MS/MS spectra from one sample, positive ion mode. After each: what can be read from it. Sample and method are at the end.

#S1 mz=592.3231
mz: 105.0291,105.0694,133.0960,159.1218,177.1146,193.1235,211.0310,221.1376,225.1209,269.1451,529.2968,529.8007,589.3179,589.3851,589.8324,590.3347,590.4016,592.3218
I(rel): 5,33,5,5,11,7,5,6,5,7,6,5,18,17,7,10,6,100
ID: Fragments with one fitting formula: 105.0694 C8H9+. No formula scored well. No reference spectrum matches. tR 359 s.

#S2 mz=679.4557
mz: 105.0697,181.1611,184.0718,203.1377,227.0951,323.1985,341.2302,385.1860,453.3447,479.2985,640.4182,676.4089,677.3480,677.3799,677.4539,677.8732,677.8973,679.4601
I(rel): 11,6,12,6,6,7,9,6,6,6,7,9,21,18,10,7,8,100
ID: Fragments with one fitting formula: 105.0697 C8H9+. No formula scored well. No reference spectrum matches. tR 359 s.

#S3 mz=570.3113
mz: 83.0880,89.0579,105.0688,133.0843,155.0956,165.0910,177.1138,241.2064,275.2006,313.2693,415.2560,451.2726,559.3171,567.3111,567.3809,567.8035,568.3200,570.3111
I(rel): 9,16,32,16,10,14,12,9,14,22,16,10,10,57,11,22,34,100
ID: Fragments with one fitting formula: 165.0910 C10H13O2+, 105.0688 C8H9+. No formula scored well. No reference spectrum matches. tR 360 s.

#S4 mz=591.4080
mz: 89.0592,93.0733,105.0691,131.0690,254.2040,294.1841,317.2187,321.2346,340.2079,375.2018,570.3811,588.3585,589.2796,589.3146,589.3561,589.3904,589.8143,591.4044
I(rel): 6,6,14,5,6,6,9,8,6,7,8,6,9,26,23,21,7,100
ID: The ion is C29H60NaO10+. This ion alone may not settle the call. tR 360 s.

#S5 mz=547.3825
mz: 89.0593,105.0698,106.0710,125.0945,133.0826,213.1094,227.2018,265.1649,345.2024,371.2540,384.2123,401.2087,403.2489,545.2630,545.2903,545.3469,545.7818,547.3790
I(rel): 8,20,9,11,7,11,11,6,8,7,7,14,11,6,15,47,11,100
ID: Ion formula probably C27H56NaO9+. This ion alone may not settle the call. tR 360 s.

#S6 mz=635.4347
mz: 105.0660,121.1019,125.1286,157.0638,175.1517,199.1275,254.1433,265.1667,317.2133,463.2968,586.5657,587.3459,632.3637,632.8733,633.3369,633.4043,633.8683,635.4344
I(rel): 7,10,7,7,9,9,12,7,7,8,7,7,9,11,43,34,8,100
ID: The ion is C31H64NaO11+. This ion alone may not settle the call. tR 360 s.

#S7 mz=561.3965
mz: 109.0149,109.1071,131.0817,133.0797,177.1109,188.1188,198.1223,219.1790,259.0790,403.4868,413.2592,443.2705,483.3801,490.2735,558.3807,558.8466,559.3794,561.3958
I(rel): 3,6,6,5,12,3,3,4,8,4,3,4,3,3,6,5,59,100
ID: Ion formula probably C28H58NaO9+. This scan alone may not settle the call. tR 363 s.

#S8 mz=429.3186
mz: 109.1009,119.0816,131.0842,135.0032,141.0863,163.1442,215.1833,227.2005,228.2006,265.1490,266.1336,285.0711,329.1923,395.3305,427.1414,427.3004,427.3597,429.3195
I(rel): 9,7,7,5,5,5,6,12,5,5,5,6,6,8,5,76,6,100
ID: Precursor loses H2S to 395.3305. Fragments with one fitting formula: 119.0816 C4H11N2O2+, 109.1009 C8H13+. No formula scored well. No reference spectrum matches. tR 363 s.

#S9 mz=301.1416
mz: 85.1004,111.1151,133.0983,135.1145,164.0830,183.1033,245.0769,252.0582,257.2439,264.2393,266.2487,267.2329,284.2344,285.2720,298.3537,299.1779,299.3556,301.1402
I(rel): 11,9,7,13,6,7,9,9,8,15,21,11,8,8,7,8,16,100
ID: Ion formula probably C16H22NaO4+. This scan alone may not settle the call. tR 364 s.

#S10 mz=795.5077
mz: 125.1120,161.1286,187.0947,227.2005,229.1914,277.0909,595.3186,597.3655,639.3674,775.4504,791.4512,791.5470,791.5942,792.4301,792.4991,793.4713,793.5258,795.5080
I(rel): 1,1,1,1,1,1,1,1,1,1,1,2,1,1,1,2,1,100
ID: The ion is C38H76NaO15+. This ion alone may not settle the call. tR 365 s.

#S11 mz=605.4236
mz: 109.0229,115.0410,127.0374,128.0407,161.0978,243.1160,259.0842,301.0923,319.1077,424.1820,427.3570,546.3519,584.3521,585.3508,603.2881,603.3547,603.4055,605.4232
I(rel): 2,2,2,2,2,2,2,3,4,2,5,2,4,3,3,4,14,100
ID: No formula scored well. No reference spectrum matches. tR 365 s.

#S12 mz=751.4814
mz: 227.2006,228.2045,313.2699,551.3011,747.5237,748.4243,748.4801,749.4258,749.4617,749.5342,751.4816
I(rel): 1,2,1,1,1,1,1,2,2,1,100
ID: Ion formula probably C36H72NaO14+. This scan alone may not settle the call. tR 366 s.

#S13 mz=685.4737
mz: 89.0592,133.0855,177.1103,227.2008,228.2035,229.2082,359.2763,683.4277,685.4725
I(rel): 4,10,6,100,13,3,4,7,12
annotation: C4H9O2+,C6H13O3+,-,C14H27O2+,-,-,-,-,precursor
ID: [M+H]+ of C34H68O13; a weak lead is CCCCCCCCCCCC(=O)OCCOCCOCCOCCOCCOCCOCCOCCOCCOCCOCCO or something close to it. Likely class: Fatty Acyls. tR 366 s.
Ranked candidates for C34H68O13 [M+H]+: CCCCCCCCCCCC(=O)OCCOCCOCCOCCOCCOCCOCCOCCOCCOCCOCCO (57%); other (43%)

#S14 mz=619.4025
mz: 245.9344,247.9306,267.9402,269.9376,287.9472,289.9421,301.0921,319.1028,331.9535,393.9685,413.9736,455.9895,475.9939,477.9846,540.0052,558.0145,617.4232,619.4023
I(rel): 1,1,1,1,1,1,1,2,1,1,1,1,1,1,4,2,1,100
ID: Ion formula probably C30H60NaO11+. This scan alone may not settle the call. tR 367 s.

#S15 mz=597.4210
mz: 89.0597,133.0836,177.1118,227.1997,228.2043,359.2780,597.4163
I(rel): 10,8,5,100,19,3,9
annotation: C4H9O2+,-,C8H17O4+,C14H27O2+,-,-,precursor
ID: [M+H]+ of C30H60O11; a weak lead is CCCCCCCCCCCC(=O)OCCOCCOCCOCCOCCOCCOCCOCCOCCO or something close to it. Likely class: Fatty Acyls. tR 367 s.
Ranked candidates for C30H60O11 [M+H]+: CCCCCCCCCCCC(=O)OCCOCCOCCOCCOCCOCCOCCOCCOCCO (70%); other (30%)

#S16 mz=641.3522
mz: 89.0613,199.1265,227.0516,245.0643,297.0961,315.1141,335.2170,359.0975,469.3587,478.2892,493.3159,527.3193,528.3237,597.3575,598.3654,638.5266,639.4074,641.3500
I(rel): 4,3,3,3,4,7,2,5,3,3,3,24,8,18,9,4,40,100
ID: The ion is C31H54NaO12+. This scan alone may not settle the call. tR 370 s.

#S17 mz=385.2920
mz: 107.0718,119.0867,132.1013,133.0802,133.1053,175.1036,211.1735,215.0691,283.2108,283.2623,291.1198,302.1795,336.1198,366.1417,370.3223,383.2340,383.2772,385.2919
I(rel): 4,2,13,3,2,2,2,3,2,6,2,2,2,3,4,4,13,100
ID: Fragments with one fitting formula: 132.1013 C6H14NO2+. No formula scored well. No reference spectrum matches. tR 371 s.

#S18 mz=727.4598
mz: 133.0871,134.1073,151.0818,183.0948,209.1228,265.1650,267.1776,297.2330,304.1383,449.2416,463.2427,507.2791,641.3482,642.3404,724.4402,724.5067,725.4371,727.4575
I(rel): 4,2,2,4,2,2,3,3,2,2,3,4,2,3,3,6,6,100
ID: Ion formula probably C39H67O12+. This scan alone may not settle the call. tR 371 s.

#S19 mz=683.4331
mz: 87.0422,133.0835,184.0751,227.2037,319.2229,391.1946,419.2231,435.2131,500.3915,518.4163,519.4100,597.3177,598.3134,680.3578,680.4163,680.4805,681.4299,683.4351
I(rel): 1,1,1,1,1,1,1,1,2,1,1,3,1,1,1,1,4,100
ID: Ion formula probably C37H63O11+. This scan alone may not settle the call. tR 374 s.

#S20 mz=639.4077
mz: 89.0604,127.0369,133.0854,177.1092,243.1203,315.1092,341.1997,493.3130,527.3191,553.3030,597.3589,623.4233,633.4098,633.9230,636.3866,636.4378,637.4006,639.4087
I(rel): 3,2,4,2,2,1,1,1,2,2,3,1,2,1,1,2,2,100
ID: Ion formula probably C33H60NaO10+. This scan alone may not settle the call. tR 376 s.

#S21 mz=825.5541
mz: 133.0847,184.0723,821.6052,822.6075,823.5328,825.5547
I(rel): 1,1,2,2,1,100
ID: Ion formula probably C40H82NaO15+. This ion alone may not settle the call. tR 376 s.

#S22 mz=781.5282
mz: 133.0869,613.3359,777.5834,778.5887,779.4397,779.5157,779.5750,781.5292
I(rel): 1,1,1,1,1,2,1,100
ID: Ion formula probably C38H78NaO14+. This ion alone may not settle the call. tR 376 s.

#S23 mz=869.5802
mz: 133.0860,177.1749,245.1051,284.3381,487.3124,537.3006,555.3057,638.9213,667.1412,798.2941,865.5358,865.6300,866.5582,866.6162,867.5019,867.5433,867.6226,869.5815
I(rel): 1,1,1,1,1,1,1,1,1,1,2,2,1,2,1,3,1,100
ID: Ion formula probably C42H86NaO16+. This ion alone may not settle the call. tR 377 s.

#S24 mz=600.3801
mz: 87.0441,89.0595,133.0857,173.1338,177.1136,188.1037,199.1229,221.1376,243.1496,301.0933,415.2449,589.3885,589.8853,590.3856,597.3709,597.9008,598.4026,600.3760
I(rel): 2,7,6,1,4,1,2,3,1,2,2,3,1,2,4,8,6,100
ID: Fragments with one fitting formula: 133.0857 C6H13O3+, 89.0595 C4H9O2+, 87.0441 C4H7O2+. No formula scored well. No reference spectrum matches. tR 377 s.

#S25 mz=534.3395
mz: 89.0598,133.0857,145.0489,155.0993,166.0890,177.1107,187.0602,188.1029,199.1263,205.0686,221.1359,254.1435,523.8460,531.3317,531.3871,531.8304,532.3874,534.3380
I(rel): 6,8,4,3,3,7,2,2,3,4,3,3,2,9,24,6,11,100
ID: Fragments with one fitting formula: 133.0857 C6H13O3+, 89.0598 C4H9O2+. No formula scored well. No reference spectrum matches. tR 379 s.
